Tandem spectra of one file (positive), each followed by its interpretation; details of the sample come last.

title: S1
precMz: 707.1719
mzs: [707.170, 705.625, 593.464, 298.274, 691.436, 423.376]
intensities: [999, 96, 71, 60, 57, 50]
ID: Likely siloxane background ion. This scan alone may not settle the call. RT = 601 s

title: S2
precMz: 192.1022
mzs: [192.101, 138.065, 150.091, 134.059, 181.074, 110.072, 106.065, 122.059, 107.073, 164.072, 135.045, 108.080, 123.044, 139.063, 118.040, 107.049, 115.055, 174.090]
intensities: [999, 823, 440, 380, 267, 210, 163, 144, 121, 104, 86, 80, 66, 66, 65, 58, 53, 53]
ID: Composition C11H14NO2+; not identified further. This scan alone may not settle the call. RT = 160 s.
Assigned peaks: 192.101: precursor; 174.090: C11H12NO+ loss of H2O; 150.091: C9H12NO+ loss of C2H2O; 135.045: C8H7O2+ loss of C3H7N; 134.059: C8H8NO+ loss of C3H6O; 123.044: C7H7O2+ loss of C4H7N; 122.059: C7H8NO+ loss of C4H6O; 115.055: C9H7+ loss of C2H7NO2; 108.080: C7H10N+ loss of C4H4O2; 107.073: C7H9N+•; 107.049: C7H7O+ loss of C4H7NO; 106.065: C7H8N+ loss of C4H6O2

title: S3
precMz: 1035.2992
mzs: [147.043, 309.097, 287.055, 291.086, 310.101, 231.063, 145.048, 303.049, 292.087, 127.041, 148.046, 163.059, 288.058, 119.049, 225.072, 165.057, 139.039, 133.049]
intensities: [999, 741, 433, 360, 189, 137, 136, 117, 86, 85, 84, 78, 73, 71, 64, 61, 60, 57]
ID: [M+H]+ of C47H54O26; a weak lead is CC1OC(OCC2OC(Oc3c(-c4ccc(O)cc4)oc4cc(O)cc(O)c4c3=O)C(OC(=O)C=Cc3ccc(O)cc3)C(OC3OCC(O)C(O)C3O)C2O)C(O)C(OC2OC(CO)C(O)C(O)C2O)C1O or something close to it. Class: Flavonoids. RT = 265 s.
Structure candidates for C47H54O26 [M+H]+, most likely first: CC1OC(OCC2OC(Oc3c(-c4ccc(O)cc4)oc4cc(O)cc(O)c4c3=O)C(OC(=O)C=Cc3ccc(O)cc3)C(OC3OCC(O)C(O)C3O)C2O)C(O)C(OC2OC(CO)C(O)C(O)C2O)C1O: 0.40; CC1OC(OCC2OC(Oc3c(-c4ccc(O)cc4)oc4cc(O)cc(O)c4c3=O)C(OC(=O)C=Cc3ccc(O)cc3)C(OC3OC(CO)C(O)C(O)C3O)C2O)C(O)C(OC2OCC(O)C(O)C2O)C1O (in silico): 0.04; not listed: 0.56
Assigned peaks: 309.097: C15H17O7+; 303.049: C15H11O7+; 291.086: C15H15O6+; 287.055: C15H11O6+; 231.063: C13H11O4+; 163.059: C6H11O5+; 147.043: C9H7O2+; 139.039: C7H7O3+; 133.049: C5H9O4+; 119.049: C8H7O+

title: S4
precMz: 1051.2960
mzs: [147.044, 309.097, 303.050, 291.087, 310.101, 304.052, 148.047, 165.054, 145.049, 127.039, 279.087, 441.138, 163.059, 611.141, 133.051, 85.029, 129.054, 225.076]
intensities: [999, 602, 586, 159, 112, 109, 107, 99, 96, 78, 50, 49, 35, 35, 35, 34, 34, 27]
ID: C47H55O27+; most likely C47H54O27 as [M+H]+. No structure assigned. Class: Flavonoids. RT = 264 s.
Structure candidates for C47H54O27 [M+H]+, most likely first: Camelliquercetiside A, CC1OC(OCC2OC(Oc3c(-c4ccc(O)c(O)c4)oc4cc(O)cc(O)c4c3=O)C(OC(=O)C=Cc3ccc(O)cc3)C(OC3OCC(O)C(O)C3O)C2O)C(O)C(OC2OC(CO)C(O)C(O)C2O)C1O: 0.11; not listed: 0.89
Assigned peaks: 441.138: C20H25O11+; 309.097: C15H17O7+; 303.050: C15H11O7+; 291.087: C15H15O6+; 279.087: C14H15O6+; 165.054: C9H9O3+; 147.044: C9H7O2+; 145.049: C6H9O4+; 127.039: C6H7O3+

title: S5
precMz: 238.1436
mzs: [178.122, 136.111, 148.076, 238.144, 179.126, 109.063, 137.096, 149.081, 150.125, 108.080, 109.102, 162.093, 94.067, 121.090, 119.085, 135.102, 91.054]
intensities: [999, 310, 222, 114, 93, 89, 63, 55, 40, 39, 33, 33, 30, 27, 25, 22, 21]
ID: C13H20NO3+; most likely C13H19NO3 as [M+H]+. No structure assigned. RT = 324 s.
Assigned peaks: 238.144: precursor; 178.122: C11H16NO+ loss of C2H4O2; 148.076: C9H10NO+ loss of C4H10O2; 137.096: C9H13O+; 136.111: C9H14N+

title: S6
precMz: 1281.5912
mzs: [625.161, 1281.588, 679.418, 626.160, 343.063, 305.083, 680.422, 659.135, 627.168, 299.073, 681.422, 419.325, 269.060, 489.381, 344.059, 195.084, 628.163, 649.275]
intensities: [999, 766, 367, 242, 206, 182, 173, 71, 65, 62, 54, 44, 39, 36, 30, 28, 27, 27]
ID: Best ion formula, uncertain: C61H94NaO27+. Much of the strong signal is not assigned to this ion. RT = 355 s

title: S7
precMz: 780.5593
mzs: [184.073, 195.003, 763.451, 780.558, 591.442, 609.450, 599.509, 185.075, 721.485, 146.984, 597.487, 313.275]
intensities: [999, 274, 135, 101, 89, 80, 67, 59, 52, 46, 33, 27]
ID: C44H79NO8P+; most likely C44H78NO8P as [M+H]+. No structure assigned. This scan alone may not settle the call. RT = 566 s.
Assigned peaks: 780.558: precursor; 609.450: C32H66O8P+; 184.073: C5H15NO4P+; 146.984: C4H4O4P+

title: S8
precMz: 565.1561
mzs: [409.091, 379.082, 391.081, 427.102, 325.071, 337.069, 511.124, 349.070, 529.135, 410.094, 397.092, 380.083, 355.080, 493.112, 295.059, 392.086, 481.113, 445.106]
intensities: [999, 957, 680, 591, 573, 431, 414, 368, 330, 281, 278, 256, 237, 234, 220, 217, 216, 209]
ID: Composition C26H29O14+; not identified further. Class: Flavonoids. RT = 210 s.
Assigned peaks: 529.135: C26H25O12+ loss of 2 H2O; 511.124: C26H23O11+ loss of 3 H2O; 493.112: C26H21O10+ loss of H8O4; 481.113: C25H21O10+ loss of CH8O4; 427.102: C22H19O9+; 397.092: C21H17O8+; 355.080: C19H15O7+; 337.069: C19H13O6+; 325.071: C18H13O6+; 295.059: C17H11O5+

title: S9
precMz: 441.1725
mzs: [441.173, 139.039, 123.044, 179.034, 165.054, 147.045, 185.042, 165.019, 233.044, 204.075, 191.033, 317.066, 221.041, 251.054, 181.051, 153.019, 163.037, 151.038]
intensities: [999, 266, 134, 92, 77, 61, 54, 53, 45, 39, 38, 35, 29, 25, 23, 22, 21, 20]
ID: [M+Na]+ of C19H30O10; a weak lead is COc1cc(CCCO)ccc1OC(CO)COC1OC(CO)C(O)C(O)C1O or something close to it. RT = 178 s.
Structure candidates for C19H30O10 [M+Na]+, most likely first: COc1cc(CCCO)ccc1OC(CO)COC1OC(CO)C(O)C(O)C1O: 0.11; not listed: 0.89
Assigned peaks: 441.173: precursor; 251.054: C10H12NaO6+; 233.044: C12H9O5+; 221.041: C9H10NaO5+; 204.075: C10H13NaO3+•; 191.033: C10H7O4+; 185.042: C6H10NaO5+; 179.034: C9H7O4+; 165.054: C9H9O3+; 165.019: C8H5O4+; 151.038: C8H7O3+; 139.039: C7H7O3+; 123.044: C7H7O2+

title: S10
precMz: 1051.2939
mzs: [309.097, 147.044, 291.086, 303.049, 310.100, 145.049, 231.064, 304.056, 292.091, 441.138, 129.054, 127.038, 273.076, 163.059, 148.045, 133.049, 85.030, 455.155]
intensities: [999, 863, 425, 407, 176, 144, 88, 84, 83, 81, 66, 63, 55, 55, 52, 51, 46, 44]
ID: C47H55O27+; most likely C47H54O27 as [M+H]+. No structure assigned. Class: Flavonoids. RT = 256 s.
Structure candidates for C47H54O27 [M+H]+, most likely first: Camelliquercetiside A, CC1OC(OCC2OC(Oc3c(-c4ccc(O)c(O)c4)oc4cc(O)cc(O)c4c3=O)C(OC(=O)C=Cc3ccc(O)cc3)C(OC3OCC(O)C(O)C3O)C2O)C(O)C(OC2OC(CO)C(O)C(O)C2O)C1O: 0.11; not listed: 0.89
Assigned peaks: 455.155: C21H27O11+; 441.138: C20H25O11+; 309.097: C15H17O7+; 303.049: C15H11O7+; 291.086: C15H15O6+; 273.076: C15H13O5+; 231.064: C13H11O4+; 163.059: C6H11O5+; 147.044: C9H7O2+; 145.049: C6H9O4+; 133.049: C5H9O4+; 129.054: C6H9O3+; 127.038: C6H7O3+

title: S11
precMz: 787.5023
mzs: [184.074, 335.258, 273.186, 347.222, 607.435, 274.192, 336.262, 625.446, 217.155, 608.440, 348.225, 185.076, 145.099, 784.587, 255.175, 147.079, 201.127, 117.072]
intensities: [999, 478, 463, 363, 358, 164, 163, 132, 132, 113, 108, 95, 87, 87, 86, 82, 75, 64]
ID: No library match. No confident formula. Precursor loses C6H10O5 to 625.446, C6H12O6 to 607.435. RT = 493 s

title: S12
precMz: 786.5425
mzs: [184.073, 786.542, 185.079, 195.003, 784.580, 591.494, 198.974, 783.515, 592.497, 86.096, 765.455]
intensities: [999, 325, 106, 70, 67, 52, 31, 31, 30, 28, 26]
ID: Best ion formula, uncertain: C46H77NO7P+. This scan alone may not settle the call. RT = 602 s.
Assigned peaks: 786.542: precursor; 184.073: C5H15NO4P+

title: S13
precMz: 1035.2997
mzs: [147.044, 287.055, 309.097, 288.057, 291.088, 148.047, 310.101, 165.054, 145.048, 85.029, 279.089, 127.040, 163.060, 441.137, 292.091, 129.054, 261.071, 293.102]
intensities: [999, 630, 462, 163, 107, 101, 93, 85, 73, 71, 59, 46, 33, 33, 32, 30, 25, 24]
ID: [M+H]+ of C47H54O26; a weak lead is CC1OC(OCC2OC(Oc3c(-c4ccc(O)cc4)oc4cc(O)cc(O)c4c3=O)C(OC(=O)C=Cc3ccc(O)cc3)C(OC3OCC(O)C(O)C3O)C2O)C(O)C(OC2OC(CO)C(O)C(O)C2O)C1O or something close to it. Class: Flavonoids. RT = 271 s.
Structure candidates for C47H54O26 [M+H]+, most likely first: CC1OC(OCC2OC(Oc3c(-c4ccc(O)cc4)oc4cc(O)cc(O)c4c3=O)C(OC(=O)C=Cc3ccc(O)cc3)C(OC3OCC(O)C(O)C3O)C2O)C(O)C(OC2OC(CO)C(O)C(O)C2O)C1O: 0.40; CC1OC(OCC2OC(Oc3c(-c4ccc(O)cc4)oc4cc(O)cc(O)c4c3=O)C(OC(=O)C=Cc3ccc(O)cc3)C(OC3OC(CO)C(O)C(O)C3O)C2O)C(O)C(OC2OCC(O)C(O)C2O)C1O (in silico): 0.04; not listed: 0.56
Assigned peaks: 309.097: C15H17O7+; 291.088: C15H15O6+; 287.055: C15H11O6+; 165.054: C9H9O3+; 147.044: C9H7O2+; 145.048: C6H9O4+; 127.040: C6H7O3+; 85.029: C4H5O2+

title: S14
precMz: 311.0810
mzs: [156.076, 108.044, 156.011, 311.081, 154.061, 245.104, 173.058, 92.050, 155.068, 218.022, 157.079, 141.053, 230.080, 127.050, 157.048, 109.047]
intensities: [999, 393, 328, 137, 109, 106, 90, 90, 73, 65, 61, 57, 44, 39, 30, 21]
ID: [M+H]+ of C12H14N4O4S, probably Sulfadimethoxine, COc1cc(NS(=O)(=O)c2ccc(N)cc2)nc(OC)n1. Class: Benzene and substituted derivatives. RT = 261 s.
Structure candidates for C12H14N4O4S [M+H]+, most likely first: Sulfadimethoxine, COc1cc(NS(=O)(=O)c2ccc(N)cc2)nc(OC)n1: 0.79; sulphamoprine, COc1cc(OC)nc(NS(=O)(=O)c2ccc(N)cc2)n1: 0.09; Sulfadoxine, COc1ncnc(NS(=O)(=O)c2ccc(N)cc2)c1OC: 0.05; not listed: 0.07
Assigned peaks: 311.081: precursor; 245.104: C12H13N4O2+ loss of H2O2S; 218.022: C6H8N3O4S+ (*S(=O)(=O)Nc1cc(OC)nc(OC)n1); 156.076: C6H10N3O2+ (*Nc1cc(OC)nc(OC)n1); 156.011: C6H6NO2S+ (*S(=O)(=O)c1ccc(N)cc1); 154.061: C6H8N3O2+ (*Nc1cc(OC)nc(OC)n1); 108.044: C6H6NO+; 92.050: C6H6N+ (*c1ccc(N)cc1)

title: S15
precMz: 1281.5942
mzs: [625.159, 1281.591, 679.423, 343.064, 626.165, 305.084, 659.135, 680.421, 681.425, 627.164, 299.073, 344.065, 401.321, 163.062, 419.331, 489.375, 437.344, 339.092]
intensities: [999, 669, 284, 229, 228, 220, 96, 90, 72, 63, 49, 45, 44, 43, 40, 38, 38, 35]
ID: Best ion formula, uncertain: C61H94NaO27+. Much of the strong signal is not assigned to this ion. RT = 361 s

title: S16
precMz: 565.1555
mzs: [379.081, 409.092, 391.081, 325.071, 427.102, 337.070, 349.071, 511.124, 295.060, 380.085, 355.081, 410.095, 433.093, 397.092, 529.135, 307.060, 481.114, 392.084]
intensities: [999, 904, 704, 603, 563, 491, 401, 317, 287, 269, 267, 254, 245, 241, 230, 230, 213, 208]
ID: Composition C26H29O14+; not identified further. Class: Flavonoids. RT = 210 s.
Assigned peaks: 529.135: C26H25O12+ loss of 2 H2O; 511.124: C26H23O11+ loss of 3 H2O; 481.114: C25H21O10+ loss of CH8O4; 433.093: C24H17O8+; 427.102: C22H19O9+; 397.092: C21H17O8+; 355.081: C19H15O7+; 337.070: C19H13O6+; 325.071: C18H13O6+; 307.060: C18H11O5+; 295.060: C17H11O5+

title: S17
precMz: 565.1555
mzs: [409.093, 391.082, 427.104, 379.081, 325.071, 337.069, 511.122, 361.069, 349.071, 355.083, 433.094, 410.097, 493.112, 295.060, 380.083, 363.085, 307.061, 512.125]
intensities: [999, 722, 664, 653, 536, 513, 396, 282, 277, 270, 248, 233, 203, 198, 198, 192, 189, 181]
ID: Composition C26H29O14+; not identified further. RT = 207 s

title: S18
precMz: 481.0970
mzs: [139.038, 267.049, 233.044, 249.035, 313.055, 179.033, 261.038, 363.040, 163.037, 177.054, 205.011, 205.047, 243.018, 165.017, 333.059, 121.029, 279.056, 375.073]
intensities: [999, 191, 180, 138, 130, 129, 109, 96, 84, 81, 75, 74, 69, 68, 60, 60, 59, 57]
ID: C21H21O13+; most likely C21H20O13 as [M+H]+. No structure assigned. RT = 39 s.
Structure candidates for C21H20O13 [M+H]+, most likely first: O=C1OC(C(O)CO)C2(O)Oc3cc(O)c4c(c3C12O)OC(c1cc(O)c(O)c(O)c1)C(O)C4: 0.29; not listed: 0.71
Assigned peaks: 375.073: C18H15O9+; 333.059: C16H13O8+; 313.055: C13H13O9+; 267.049: C12H11O7+; 261.038: C13H9O6+; 233.044: C12H9O5+; 179.033: C9H7O4+; 177.054: C10H9O3+; 165.017: C8H5O4+; 139.038: C7H7O3+; 121.029: C7H5O2+

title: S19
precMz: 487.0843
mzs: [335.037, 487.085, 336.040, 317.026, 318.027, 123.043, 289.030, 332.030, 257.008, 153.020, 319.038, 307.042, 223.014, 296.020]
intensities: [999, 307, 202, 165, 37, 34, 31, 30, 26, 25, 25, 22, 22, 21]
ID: Best ion formula, uncertain: C21H20NaO12+. RT = 34 s.
Assigned peaks: 487.085: precursor; 335.037: C13H12NaO9+; 317.026: C13H10NaO8+

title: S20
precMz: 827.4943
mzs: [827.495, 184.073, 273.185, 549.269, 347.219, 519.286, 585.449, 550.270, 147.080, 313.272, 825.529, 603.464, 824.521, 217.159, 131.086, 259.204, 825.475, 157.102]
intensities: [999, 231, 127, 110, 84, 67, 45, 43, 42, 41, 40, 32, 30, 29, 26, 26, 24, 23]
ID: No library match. No confident formula. Fragments with one fitting formula: 157.102 C12H13+, 131.086 C10H11+. RT = 493 s

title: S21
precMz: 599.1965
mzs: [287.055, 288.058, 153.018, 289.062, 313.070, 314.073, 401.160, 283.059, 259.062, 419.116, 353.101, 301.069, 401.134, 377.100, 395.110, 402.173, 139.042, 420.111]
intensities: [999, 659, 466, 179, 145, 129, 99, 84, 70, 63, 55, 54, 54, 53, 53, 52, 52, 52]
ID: [M+H]+ of C27H34O15, probably Phloretin + C-Hex, C-Hex, O=C(CCc1ccc(O)cc1)c1c(O)c(C2OC(CO)C(O)C(O)C2O)c(O)c(C2OC(CO)C(O)C(O)C2O)c1O. Class: Linear 1,3-diarylpropanoids. This scan alone may not settle the call. RT = 229 s.
Structure candidates for C27H34O15 [M+H]+, most likely first: Phloretin + C-Hex, C-Hex, O=C(CCc1ccc(O)cc1)c1c(O)c(C2OC(CO)C(O)C(O)C2O)c(O)c(C2OC(CO)C(O)C(O)C2O)c1O: 0.70; O=C(CCc1cc(C2OC(CO)C(O)C(O)C2O)c(O)c(C2OC(CO)C(O)C(O)C2O)c1)c1c(O)cc(O)cc1O: 0.03; not listed: 0.27
Assigned peaks: 419.116: C17H23O12+; 401.160: C22H25O7+; 313.070: C17H13O6+; 301.069: C16H13O6+; 287.055: C15H11O6+; 283.059: C16H11O5+; 153.018: C7H5O4+

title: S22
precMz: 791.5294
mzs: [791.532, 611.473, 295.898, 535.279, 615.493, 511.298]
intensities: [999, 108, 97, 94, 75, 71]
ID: Best ion formula, uncertain: C42H77N2NaO8P+. This ion alone may not settle the call. RT = 653 s

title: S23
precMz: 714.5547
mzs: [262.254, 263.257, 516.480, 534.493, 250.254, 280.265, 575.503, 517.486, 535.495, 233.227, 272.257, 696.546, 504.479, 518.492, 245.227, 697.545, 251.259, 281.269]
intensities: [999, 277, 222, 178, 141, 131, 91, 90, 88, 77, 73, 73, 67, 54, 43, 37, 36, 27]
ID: A weak lead: HexCer 34:2;O3, C40H75NO9, [M+H]+. RT = 593 s.
Assigned peaks: 575.503: C37H67O4+; 518.492: C34H64NO2+; 516.480: C34H62NO2+; 504.479: C33H62NO2+; 280.265: C18H34NO+; 272.257: C16H34NO2+; 262.254: C18H32N+; 250.254: C17H32N+; 245.227: C18H29+; 233.227: C17H29+

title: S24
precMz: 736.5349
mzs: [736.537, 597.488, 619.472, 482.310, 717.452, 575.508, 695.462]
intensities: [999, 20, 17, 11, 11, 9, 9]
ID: A weak lead: HexCer 34:2;O3, C40H75NO9, [M+Na]+. This scan alone may not settle the call. RT = 593 s

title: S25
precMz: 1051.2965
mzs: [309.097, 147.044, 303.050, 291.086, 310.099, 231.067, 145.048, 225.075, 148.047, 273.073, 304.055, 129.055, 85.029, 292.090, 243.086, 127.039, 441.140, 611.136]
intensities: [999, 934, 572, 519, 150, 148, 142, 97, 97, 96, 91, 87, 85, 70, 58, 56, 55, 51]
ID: C47H55O27+; most likely C47H54O27 as [M+H]+. No structure assigned. Class: Flavonoids. RT = 258 s.
Structure candidates for C47H54O27 [M+H]+, most likely first: Camelliquercetiside A, CC1OC(OCC2OC(Oc3c(-c4ccc(O)c(O)c4)oc4cc(O)cc(O)c4c3=O)C(OC(=O)C=Cc3ccc(O)cc3)C(OC3OCC(O)C(O)C3O)C2O)C(O)C(OC2OC(CO)C(O)C(O)C2O)C1O: 0.11; not listed: 0.89
Assigned peaks: 611.136: C30H27O14+; 441.140: C20H25O11+; 309.097: C15H17O7+; 303.050: C15H11O7+; 291.086: C15H15O6+; 243.086: C11H15O6+; 225.075: C11H13O5+; 147.044: C9H7O2+; 129.055: C6H9O3+; 127.039: C6H7O3+; 85.029: C4H5O2+

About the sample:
Source given for the study: food metagenome
Instrument: maXis
Preparation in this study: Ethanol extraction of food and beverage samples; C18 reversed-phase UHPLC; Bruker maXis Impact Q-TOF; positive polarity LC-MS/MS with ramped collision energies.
Sample metadata: method: C18 RP-UHPLC, Bruker maXis Impact Q-TOF, positive mode LC-MS/MS; material: food and beverage; extract: ethanol
Dataset: Global Foodomics dataset 3500
Keywords: food
MassIVE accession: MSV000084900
